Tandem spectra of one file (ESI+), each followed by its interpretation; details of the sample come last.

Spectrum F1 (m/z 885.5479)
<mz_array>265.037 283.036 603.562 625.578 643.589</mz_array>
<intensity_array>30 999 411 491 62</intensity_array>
Ion formula probably C45H83NaO13P+. This scan alone may not settle the call. (p = 0.72). Retention 1034 s.

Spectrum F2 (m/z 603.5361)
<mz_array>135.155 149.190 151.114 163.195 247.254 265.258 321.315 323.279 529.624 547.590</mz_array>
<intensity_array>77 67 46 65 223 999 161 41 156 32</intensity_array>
Ion formula probably C39H71O4+. Much of the strong signal is not assigned to this ion. Retention 1036 s.

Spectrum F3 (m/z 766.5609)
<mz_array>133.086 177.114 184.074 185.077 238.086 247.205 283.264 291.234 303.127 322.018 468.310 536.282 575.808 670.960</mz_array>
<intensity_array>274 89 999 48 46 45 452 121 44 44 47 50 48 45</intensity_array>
Ion formula probably C40H81NO10P+. This scan alone may not settle the call. (p = 0.80). Retention 1036 s.

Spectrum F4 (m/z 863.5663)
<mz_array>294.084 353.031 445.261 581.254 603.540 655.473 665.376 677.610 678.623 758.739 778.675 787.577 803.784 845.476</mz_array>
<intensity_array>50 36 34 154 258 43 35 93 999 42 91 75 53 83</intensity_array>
Ion formula probably C45H84O13P+. This ion alone may not settle the call. Much of the strong signal is not assigned to this ion. Retention 1037 s.

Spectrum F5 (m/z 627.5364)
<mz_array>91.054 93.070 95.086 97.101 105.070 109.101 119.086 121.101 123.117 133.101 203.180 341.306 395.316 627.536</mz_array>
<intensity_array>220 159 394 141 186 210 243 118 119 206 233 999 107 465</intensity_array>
Ion formula probably C41H71O4+. Retention 1040 s.

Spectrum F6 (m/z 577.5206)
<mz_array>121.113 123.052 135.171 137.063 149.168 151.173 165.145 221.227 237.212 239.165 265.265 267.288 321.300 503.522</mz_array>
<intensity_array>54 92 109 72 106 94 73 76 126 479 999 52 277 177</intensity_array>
Mass differences fit C2H2O3 to 503.522. Ion formula C37H69O4+; adduct and structure open. This scan alone may not settle the call. Much of the strong signal is not assigned to this ion. Retention 1040 s.

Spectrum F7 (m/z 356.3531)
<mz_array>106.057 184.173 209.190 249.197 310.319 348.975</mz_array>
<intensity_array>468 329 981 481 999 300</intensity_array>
Ion formula probably C22H46NO2+. Retention 1040 s.

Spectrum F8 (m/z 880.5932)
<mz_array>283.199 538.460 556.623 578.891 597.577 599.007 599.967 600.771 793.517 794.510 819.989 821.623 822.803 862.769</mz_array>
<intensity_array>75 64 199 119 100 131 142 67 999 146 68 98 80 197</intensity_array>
Ion formula probably C45H87NO13P+. This scan alone may not settle the call. Retention 1041 s.

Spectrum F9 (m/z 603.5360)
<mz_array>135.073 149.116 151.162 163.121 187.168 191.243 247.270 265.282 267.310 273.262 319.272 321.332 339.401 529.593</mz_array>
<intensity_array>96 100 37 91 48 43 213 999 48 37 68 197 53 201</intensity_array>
Ion formula probably C39H71O4+. Much of the strong signal is not assigned to this ion. Retention 1045 s.

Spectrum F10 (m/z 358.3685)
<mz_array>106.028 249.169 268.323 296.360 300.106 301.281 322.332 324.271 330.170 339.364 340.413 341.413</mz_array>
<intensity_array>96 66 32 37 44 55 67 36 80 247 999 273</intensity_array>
Ion formula probably C22H48NO2+. Much of the strong signal is not assigned to this ion. Retention 1045 s.

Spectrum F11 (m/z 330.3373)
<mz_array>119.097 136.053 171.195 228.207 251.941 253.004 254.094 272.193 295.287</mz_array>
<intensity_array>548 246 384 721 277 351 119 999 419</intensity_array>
Ion formula probably C20H44NO2+. Much of the strong signal is not assigned to this ion. Retention 1046 s.

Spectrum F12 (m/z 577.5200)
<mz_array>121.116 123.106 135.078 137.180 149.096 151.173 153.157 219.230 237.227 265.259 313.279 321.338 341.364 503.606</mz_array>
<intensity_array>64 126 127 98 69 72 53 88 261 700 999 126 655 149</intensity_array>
Ion formula probably C37H69O4+. Much of the strong signal is not assigned to this ion. Retention 1050 s.

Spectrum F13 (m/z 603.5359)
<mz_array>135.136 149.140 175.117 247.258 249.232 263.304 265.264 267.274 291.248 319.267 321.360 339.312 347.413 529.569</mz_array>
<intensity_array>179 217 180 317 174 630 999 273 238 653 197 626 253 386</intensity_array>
Ion formula probably C39H71O4+. This scan alone may not settle the call. Much of the strong signal is not assigned to this ion. Retention 1054 s.

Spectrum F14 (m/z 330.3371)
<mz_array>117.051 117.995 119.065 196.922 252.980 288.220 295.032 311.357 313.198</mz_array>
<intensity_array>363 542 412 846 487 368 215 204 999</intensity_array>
Ion formula probably C20H44NO2+. Much of the strong signal is not assigned to this ion. Retention 1057 s.

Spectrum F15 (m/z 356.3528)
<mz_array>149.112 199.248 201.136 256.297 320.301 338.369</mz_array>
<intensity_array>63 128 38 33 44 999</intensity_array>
Ion formula C22H46NO2+; adduct and structure open. Much of the strong signal is not assigned to this ion. Retention 1058 s.

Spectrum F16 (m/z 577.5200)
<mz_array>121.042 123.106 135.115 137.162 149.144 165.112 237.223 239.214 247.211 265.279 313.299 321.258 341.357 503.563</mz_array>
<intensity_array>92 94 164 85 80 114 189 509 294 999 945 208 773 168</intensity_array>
Ion formula probably C37H69O4+. Much of the strong signal is not assigned to this ion. Retention 1058 s.

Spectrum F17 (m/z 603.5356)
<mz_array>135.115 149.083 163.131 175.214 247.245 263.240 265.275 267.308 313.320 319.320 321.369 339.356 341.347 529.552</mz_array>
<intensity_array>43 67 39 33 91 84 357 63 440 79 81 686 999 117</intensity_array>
Ion formula C39H71O4+; adduct and structure open. This scan alone may not settle the call. Much of the strong signal is not assigned to this ion. Retention 1063 s.

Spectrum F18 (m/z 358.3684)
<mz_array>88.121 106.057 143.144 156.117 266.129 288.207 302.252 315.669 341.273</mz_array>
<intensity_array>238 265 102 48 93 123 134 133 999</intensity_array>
Ion formula probably C22H48NO2+. Much of the strong signal is not assigned to this ion. Retention 1065 s.

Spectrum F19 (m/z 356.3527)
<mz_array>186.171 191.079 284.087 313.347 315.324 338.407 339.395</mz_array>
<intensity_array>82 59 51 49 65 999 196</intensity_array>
Ion formula C22H46NO2+; adduct and structure open. Much of the strong signal is not assigned to this ion. Retention 1067 s.

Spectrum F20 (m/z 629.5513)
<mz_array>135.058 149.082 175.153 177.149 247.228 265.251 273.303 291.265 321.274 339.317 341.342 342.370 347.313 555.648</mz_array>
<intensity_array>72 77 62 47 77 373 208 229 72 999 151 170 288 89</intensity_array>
Ion formula probably C41H73O4+. Much of the strong signal is not assigned to this ion. Retention 1068 s.

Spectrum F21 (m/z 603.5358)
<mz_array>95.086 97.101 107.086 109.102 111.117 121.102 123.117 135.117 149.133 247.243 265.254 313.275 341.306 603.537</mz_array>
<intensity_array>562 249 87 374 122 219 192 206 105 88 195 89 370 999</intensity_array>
Likely formula C39H72O5 ([M+H-H2O]+, ion C39H71O4+). Likely class: Glycerolipids. (p = 0.89). Retention 1071 s.

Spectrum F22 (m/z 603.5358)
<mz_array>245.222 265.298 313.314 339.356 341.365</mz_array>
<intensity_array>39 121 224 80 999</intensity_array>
Ion formula probably C39H71O4+. This scan alone may not settle the call. Retention 1071 s.

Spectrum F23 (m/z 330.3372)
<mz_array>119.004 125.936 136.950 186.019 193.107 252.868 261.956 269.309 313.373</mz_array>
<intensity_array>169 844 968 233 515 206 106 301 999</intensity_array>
Ion formula probably C20H44NO2+. Much of the strong signal is not assigned to this ion. Retention 1074 s.

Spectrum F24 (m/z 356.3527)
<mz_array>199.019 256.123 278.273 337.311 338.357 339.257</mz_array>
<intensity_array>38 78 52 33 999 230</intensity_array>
Ion formula C22H46NO2+; adduct and structure open. Much of the strong signal is not assigned to this ion. Retention 1075 s.

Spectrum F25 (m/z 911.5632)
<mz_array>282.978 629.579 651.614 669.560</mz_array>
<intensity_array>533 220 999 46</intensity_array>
Ion formula probably C47H85NaO13P+. This scan alone may not settle the call. Retention 1083 s.

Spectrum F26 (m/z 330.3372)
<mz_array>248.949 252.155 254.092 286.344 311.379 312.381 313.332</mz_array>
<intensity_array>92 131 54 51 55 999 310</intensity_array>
Ion formula probably C20H44NO2+. Much of the strong signal is not assigned to this ion. Retention 1084 s.

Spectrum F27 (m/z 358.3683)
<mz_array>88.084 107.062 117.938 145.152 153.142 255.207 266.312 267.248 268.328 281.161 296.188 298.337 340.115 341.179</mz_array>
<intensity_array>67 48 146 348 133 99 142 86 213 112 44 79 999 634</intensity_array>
Ion formula probably C22H48NO2+. Much of the strong signal is not assigned to this ion. Retention 1088 s.

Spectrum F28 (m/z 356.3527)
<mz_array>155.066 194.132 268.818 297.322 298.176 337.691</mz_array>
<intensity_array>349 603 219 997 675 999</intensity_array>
Ion formula C22H46NO2+; adduct and structure open. Much of the strong signal is not assigned to this ion. Retention 1094 s.

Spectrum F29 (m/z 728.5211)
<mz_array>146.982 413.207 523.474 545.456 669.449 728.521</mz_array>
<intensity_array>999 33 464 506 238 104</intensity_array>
Mass differences fit C3H9N to 669.449. Likely formula C38H76NO8P ([M+Na]+, ion C38H76NNaO8P+). Likely class: Glycerophospholipids. (p = 0.90). Retention 1098 s.

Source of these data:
Source: Homo sapiens
Instrument: LTQ Orbitrap Velos
Run details: material: cells; strain: HEK293T; treatment: viral protein NSP4 plasmid; time: 48 h
Data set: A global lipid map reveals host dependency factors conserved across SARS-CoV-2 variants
